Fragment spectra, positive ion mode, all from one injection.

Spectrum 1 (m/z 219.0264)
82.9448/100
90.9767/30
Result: Reads as inorganic or metal-containing ion. A better scan would help confirm this. (p = 0.78). Eluted at 71 s.

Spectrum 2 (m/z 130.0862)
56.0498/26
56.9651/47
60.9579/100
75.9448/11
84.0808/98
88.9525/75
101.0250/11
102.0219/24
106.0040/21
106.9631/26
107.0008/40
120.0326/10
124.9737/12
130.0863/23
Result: Losses from the precursor: CH2O2 to 84.0808. Ion formula C6H12NO2+; adduct and structure open. Some main peaks are unassigned, so the spectrum may be mixed. Eluted at 67 s.

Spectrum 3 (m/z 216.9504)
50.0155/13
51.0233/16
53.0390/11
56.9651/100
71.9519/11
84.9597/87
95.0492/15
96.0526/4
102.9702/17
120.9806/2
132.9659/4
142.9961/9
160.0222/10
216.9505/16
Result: Formula: undetermined. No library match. Eluted at 65 s.

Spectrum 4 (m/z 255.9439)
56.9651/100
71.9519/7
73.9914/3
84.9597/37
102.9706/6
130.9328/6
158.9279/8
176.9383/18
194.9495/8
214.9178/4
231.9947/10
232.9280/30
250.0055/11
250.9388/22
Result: Reads as inorganic or metal-containing ion. (p = 0.80). Eluted at 64 s.

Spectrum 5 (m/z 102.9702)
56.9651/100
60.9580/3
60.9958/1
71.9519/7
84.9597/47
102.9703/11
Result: Reads as inorganic or metal-containing ion. (p = 0.80). Eluted at 66 s.

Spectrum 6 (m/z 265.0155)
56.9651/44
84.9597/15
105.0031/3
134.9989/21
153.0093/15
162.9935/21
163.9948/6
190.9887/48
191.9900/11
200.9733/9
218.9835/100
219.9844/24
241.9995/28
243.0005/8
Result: Reads as metal adduct ion. (p = 0.56). Eluted at 67 s.

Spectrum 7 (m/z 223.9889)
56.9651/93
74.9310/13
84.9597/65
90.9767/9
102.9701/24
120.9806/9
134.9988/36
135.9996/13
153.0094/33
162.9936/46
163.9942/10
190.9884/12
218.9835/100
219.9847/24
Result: Reads as inorganic or metal-containing ion. (p = 0.80). Eluted at 67 s.

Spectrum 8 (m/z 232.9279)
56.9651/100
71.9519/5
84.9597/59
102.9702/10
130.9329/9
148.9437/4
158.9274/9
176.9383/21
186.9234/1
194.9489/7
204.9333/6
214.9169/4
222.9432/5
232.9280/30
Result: Reads as inorganic or metal-containing ion. (p = 0.80). Eluted at 64 s.

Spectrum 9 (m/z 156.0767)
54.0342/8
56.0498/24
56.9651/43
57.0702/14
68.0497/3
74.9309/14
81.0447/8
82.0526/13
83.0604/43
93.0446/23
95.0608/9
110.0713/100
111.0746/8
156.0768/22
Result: Losses from the precursor: CH2O2 to 110.0713. Likely histidine, NC(Cc1c[nH]cn1)C(=O)O (C6H9N3O2, [M+H]+). (p = 0.90). Eluted at 67 s.
Structure candidates for C6H9N3O2 [M+H]+, most likely first: histidine, NC(Cc1c[nH]cn1)C(=O)O: 90%; not listed: 10%

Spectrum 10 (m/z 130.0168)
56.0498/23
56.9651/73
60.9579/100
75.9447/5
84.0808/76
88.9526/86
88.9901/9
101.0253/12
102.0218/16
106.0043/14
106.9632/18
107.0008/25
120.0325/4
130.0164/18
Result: Losses from the precursor: CO to 102.0218. Formula: undetermined. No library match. Eluted at 67 s.

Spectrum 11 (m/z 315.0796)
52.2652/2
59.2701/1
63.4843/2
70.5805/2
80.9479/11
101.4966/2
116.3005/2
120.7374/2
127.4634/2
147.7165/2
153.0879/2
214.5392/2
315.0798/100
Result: Ion formula probably C10H16N2NaO8+. A better scan would help confirm this. Eluted at 69 s.

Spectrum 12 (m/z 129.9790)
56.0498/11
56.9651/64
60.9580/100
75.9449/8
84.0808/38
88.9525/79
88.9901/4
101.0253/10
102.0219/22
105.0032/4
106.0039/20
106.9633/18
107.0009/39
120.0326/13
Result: Reads as nickel adduct ion (NiC3H6NO+). A better scan would help confirm this. (p = 0.80). Eluted at 66 s.

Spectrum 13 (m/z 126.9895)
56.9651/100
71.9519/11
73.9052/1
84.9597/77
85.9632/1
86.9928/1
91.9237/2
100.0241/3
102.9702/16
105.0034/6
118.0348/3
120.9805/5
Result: Reads as inorganic or metal-containing ion. (p = 0.80). Eluted at 65 s.

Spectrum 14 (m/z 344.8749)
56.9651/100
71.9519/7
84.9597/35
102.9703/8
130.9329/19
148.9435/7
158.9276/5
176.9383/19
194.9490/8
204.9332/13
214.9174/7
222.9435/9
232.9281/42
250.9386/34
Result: Reads as inorganic or metal-containing ion. (p = 0.80). Eluted at 66 s.

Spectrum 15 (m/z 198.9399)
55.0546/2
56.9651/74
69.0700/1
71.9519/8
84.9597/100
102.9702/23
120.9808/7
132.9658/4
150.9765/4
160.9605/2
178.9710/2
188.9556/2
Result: Reads as inorganic or metal-containing ion. (p = 0.80). Eluted at 65 s.

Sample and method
Sample origin: Homo sapiens
Instrument: Q Exactive
Clinical group: first episode psychosis
Material: plasma
Project: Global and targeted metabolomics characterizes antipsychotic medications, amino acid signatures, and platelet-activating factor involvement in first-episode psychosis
